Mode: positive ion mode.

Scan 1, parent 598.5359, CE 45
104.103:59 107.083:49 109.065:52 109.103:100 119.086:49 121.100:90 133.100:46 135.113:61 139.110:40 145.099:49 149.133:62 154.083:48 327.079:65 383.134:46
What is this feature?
Ion formula probably C36H72NO5+. Some main peaks are unassigned, so the spectrum may be mixed. Eluted at 631 s.

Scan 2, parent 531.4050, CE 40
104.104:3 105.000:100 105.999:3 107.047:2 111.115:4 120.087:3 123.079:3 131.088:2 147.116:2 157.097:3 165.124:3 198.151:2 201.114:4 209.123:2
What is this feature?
Ion formula probably C30H59O5S+. (p = 0.84). Eluted at 632 s.
Possible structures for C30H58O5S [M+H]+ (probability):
- 37% Didodecyl 3,3'-sulphinylbispropionate, CCCCCCCCCCCCOC(=O)CC[S+]([O-])CCC(=O)OCCCCCCCCCCCC
- 3% CCCCCCCCCCCCOC(=O)CCSCC(O)C(=O)OCCCCCCCCCCCC
- 60% not listed
Assigned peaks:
- 105.000: C3H5O2S+

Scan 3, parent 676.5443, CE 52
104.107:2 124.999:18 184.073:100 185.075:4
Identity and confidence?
Likely the lipid SM 32:1;O2 (C37H75N2O6P, [M+H]+). What was isolated is the M+1 isotope of that ion. (p = 0.89). Eluted at 634 s.

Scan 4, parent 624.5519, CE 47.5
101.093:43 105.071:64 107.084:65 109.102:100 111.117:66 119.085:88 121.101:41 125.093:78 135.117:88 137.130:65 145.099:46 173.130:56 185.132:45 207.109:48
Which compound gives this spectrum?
Ion formula probably C38H74NO5+. This ion alone may not settle the call. Eluted at 634 s.

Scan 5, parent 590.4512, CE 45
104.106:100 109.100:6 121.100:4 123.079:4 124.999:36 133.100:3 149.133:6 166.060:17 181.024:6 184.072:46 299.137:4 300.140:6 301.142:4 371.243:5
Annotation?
A weak lead: LPC O-24:2, C32H64NO6P, [M+H]+. (p = 0.62). Eluted at 634 s.
Assigned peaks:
- 184.072: C5H15NO4P+
- 124.999: C2H6O4P+
- 109.100: C8H13+
- 104.106: C5H14NO+

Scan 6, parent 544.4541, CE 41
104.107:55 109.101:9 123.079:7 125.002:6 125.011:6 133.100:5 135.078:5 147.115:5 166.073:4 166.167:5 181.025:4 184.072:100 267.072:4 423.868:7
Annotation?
Low-mass fragments fit 109.101 C8H13+, 104.107 C5H14NO+. Often a marker: 104.107 (choline); isomers are possible. Eluted at 635 s.

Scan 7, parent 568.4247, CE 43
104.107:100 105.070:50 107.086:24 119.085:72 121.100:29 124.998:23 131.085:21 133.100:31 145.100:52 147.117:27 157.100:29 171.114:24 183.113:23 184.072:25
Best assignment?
Low-mass fragments fit 157.100 C12H13+, 147.117 C11H15+, 145.100 C11H13+, 133.100 C10H13+, 131.085 C10H11+, 121.100 C9H13+, 119.085 C9H11+, 105.070 C8H9+, 104.107 C5H14NO+. Often a marker: 104.107 (choline); isomers are possible. Eluted at 637 s.

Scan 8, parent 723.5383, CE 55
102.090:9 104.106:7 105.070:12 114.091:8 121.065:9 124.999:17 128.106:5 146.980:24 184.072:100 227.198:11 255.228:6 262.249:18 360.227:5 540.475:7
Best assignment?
Likely formula C41H75N2O6P ([M+H]+, ion C41H76N2O6P+). (p = 0.75). Eluted at 637 s.
Assigned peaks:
- 540.475: C36H62NO2+
- 360.227: C18H35NO4P+
- 184.072: C5H15NO4P+
- 128.106: C7H14NO+
- 124.999: C2H6O4P+
- 121.065: C8H9O+
- 114.091: C6H12NO+
- 104.106: C5H14NO+
- 102.090: C5H12NO+

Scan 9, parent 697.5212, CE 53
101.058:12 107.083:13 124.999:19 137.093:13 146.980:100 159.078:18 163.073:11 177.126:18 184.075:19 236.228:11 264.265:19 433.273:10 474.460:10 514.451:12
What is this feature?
Likely the lipid SM 32:1;O2 (C37H75N2O6P, [M+Na]+). This ion alone may not settle the call. (p = 0.89). Eluted at 638 s.
Assigned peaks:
- 474.460: C30H61NNaO+
- 264.265: C16H35NNa+
- 184.075: C12H10NO+
- 177.126: C12H17O+
- 163.073: C8H12NaO2+
- 146.980: C2H5NaO4P+
- 137.093: C7H14NaO+

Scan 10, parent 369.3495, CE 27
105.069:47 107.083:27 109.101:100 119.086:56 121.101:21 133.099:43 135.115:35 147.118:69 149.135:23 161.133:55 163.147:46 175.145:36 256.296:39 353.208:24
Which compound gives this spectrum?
The ion is C27H45+. This scan alone may not settle the call. Eluted at 638 s.

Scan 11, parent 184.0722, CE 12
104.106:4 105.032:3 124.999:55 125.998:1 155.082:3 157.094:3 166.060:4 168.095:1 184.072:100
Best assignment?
The ion is C5H15NO4P+. This scan alone may not settle the call. (p = 0.98). Eluted at 640 s.
Assigned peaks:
- 184.072: C5H15NO4P+ (precursor)
- 124.999: C2H6O4P+ (loss of C3H9N)
- 104.106: C5H14NO+ (loss of HPO3)

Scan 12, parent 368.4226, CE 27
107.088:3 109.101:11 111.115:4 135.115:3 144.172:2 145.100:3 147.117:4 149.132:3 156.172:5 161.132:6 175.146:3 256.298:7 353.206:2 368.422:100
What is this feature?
Ion formula probably C25H54N+. This scan alone may not settle the call. Eluted at 641 s.

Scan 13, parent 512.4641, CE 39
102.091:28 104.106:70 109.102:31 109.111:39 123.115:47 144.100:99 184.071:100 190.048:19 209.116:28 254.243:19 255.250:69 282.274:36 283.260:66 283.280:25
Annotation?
Low-mass fragments fit 104.106 C5H14NO+, 102.091 C5H12NO+. Often a marker: 104.106 (choline); isomers are possible. Eluted at 643 s.

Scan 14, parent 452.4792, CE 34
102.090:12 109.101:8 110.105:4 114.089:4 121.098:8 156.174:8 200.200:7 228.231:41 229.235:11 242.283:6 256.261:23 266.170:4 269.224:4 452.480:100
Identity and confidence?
Ion formula probably C30H62NO+. (p = 0.68). Eluted at 644 s.
Possible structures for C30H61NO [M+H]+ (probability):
- 30% N-hexadecyltetradecanamide, CCCCCCCCCCCCCCCCNC(=O)CCCCCCCCCCCCC
- 16% N-tetradecylhexadecanamide, CCCCCCCCCCCCCCCC(=O)NCCCCCCCCCCCCCC
- 6% N-octadecyldodecanamide, CCCCCCCCCCCCCCCCCCNC(=O)CCCCCCCCCCC
- 48% not listed
Assigned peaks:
- 452.480: C30H62NO+ (precursor)
- 256.261: C16H34NO+
- 242.283: C16H36N+
- 228.231: C14H30NO+
- 200.200: C12H26NO+
- 156.174: C10H22N+
- 109.101: C8H13+
- 102.090: C5H12NO+

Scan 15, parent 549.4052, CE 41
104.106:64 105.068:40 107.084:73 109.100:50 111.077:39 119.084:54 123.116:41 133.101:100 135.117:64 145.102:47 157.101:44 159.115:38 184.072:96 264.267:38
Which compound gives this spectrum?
Low-mass fragments fit 159.115 C12H15+, 123.116 C9H15+, 119.084 C9H11+, 109.100 C8H13+, 107.084 C8H11+, 104.106 C5H14NO+. Often a marker: 104.106 (choline); isomers are possible. Eluted at 644 s.

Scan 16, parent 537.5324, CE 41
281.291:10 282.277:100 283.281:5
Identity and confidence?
[M+H]+ of C34H68N2O2; a weak lead is N-[2-(hexadecanoylamino)ethyl]hexadecanamide, CCCCCCCCCCCCCCCC(=O)NCCNC(=O)CCCCCCCCCCCCCCC or something close to it. (p = 0.67). Eluted at 649 s.
Possible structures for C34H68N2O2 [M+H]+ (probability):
- 67% N-[2-(hexadecanoylamino)ethyl]hexadecanamide, CCCCCCCCCCCCCCCC(=O)NCCNC(=O)CCCCCCCCCCCCCCC
- 3% 2-hexyl-N-[2-(2-hexyldecanoylamino)ethyl]decanamide, CCCCCCCCC(CCCCCC)C(=O)NCCNC(=O)C(CCCCCC)CCCCCCCC
- 30% not listed
Assigned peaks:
- 282.277: C18H36NO+

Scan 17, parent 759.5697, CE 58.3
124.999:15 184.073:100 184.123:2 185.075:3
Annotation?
A weak lead: PC 34:2, C42H80NO8P, [M+H]+. What was isolated is the M+1 isotope of that ion. (p = 0.50). Eluted at 650 s.

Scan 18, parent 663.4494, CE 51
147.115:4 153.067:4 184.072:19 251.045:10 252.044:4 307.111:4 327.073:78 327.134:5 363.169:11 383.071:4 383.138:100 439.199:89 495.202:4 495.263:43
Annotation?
Likely Tris(2,4-di-tert-butylphenyl)phosphate, CC(C)(C)c1ccc(OP(=O)(Oc2ccc(C(C)(C)C)cc2C(C)(C)C)Oc2ccc(C(C)(C)C)cc2C(C)(C)C)c(C(C)(C)C)c1 or a close isomer (C42H63O4P, [M+H]+). (p = 0.78). Eluted at 652 s.
Possible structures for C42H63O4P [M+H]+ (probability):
- 41% Tris(2,4-di-tert-butylphenyl)phosphate, CC(C)(C)c1ccc(OP(=O)(Oc2ccc(C(C)(C)C)cc2C(C)(C)C)Oc2ccc(C(C)(C)C)cc2C(C)(C)C)c(C(C)(C)C)c1
- 3% tris(3,5-ditert-butylphenyl) phosphate, CC(C)(C)c1cc(OP(=O)(Oc2cc(C(C)(C)C)cc(C(C)(C)C)c2)Oc2cc(C(C)(C)C)cc(C(C)(C)C)c2)cc(C(C)(C)C)c1
- 56% not listed
Assigned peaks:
- 495.263: C30H40O4P+
- 439.199: C26H32O4P+
- 383.138: C22H24O4P+
- 363.169: C20H28O4P+
- 307.111: C23H15O+
- 251.045: C12H12O4P+

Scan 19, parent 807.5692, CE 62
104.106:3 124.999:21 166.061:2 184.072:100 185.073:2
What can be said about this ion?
Likely the lipid PC 38:6 (C46H80NO8P, [M+H]+). What was isolated is the M+1 isotope of that ion. (p = 0.88). Eluted at 652 s.

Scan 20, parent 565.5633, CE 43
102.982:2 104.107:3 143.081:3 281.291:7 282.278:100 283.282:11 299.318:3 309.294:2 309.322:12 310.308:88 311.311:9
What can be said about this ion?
Likely N-[2-(hexadecanoylamino)ethyl]octadecanamide, CCCCCCCCCCCCCCCCCC(=O)NCCNC(=O)CCCCCCCCCCCCCCC or a close isomer (C36H72N2O2, [M+H]+). (p = 0.72). Eluted at 652 s.
Possible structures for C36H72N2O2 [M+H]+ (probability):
- 72% N-[2-(hexadecanoylamino)ethyl]octadecanamide, CCCCCCCCCCCCCCCCCC(=O)NCCNC(=O)CCCCCCCCCCCCCCC
- 28% not listed
Assigned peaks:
- 310.308: C20H40NO+
- 282.278: C18H36NO+

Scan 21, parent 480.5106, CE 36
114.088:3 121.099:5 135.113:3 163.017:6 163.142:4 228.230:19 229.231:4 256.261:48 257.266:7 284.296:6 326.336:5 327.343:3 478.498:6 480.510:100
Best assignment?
Likely formula C32H65NO ([M+H]+, ion C32H66NO+). Class: Fatty Acyls. (p = 0.84). Eluted at 653 s.
Possible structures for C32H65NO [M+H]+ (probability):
- 48% N-hexadecylhexadecanamide, CCCCCCCCCCCCCCCCNC(=O)CCCCCCCCCCCCCCC
- 9% N-octadecyltetradecanamide, CCCCCCCCCCCCCCCCCCNC(=O)CCCCCCCCCCCCC
- 43% not listed
Assigned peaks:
- 480.510: C32H66NO+ (precursor)
- 256.261: C16H34NO+
- 228.230: C14H30NO+

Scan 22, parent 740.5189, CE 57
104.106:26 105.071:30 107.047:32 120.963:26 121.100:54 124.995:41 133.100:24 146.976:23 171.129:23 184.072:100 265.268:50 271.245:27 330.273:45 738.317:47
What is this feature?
Ion formula probably C41H75NO8P+. Eluted at 656 s.
Assigned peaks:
- 184.072: C5H15NO4P+
- 133.100: C10H13+
- 121.100: C9H13+
- 104.106: C5H14NO+

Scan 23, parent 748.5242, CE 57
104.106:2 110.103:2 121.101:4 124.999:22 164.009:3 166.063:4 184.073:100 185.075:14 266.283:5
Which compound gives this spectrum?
Ion formula probably C43H75NO7P+. (p = 0.71). Eluted at 656 s.
Assigned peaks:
- 266.283: C18H36N+
- 184.073: C5H15NO4P+
- 124.999: C2H6O4P+

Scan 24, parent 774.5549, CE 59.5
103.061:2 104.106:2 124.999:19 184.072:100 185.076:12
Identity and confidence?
Likely formula C42H80NO9P ([M+H]+, ion C42H81NO9P+). (p = 0.90). Eluted at 656 s.
Assigned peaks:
- 184.072: C5H15NO4P+
- 124.999: C2H6O4P+

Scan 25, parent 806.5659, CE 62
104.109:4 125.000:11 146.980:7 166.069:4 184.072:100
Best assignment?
Likely formula C46H80NO8P ([M+H]+, ion C46H81NO8P+). This scan alone may not settle the call. (p = 0.77). Eluted at 662 s.
Assigned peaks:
- 184.072: C5H15NO4P+
- 125.000: C2H6O4P+

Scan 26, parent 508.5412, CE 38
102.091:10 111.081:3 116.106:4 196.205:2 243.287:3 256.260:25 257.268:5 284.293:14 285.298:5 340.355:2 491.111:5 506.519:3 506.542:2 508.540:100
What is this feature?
Ion formula probably C34H70NO+. This scan alone may not settle the call. Eluted at 663 s.

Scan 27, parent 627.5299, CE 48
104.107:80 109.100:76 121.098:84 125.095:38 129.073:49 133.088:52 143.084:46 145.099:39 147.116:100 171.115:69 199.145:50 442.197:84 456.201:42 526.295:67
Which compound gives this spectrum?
Ion formula probably C41H71O4+. Some main peaks are unassigned, so the spectrum may be mixed. Eluted at 664 s.

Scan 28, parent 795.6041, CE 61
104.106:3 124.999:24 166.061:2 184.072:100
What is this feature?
Likely the lipid PC O-38:5 (C46H84NO7P, [M+H]+). What was isolated is the M+1 isotope of that ion. (p = 0.89). Eluted at 665 s.

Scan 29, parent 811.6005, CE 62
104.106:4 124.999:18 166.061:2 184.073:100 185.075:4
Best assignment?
[M+H]+ of PC 38:4, C46H84NO8P. What was isolated is the M+1 isotope of that ion. (p = 0.91). Eluted at 668 s.

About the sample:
Species: Homo sapiens
Mass spectrometer: Agilent 6550 QTOF
Sample metadata: clinical group: unexplained infertility; material: follicular fluid; method: RPLC positive mode; sample source: Follicular fluid; fertility status: UI
Title: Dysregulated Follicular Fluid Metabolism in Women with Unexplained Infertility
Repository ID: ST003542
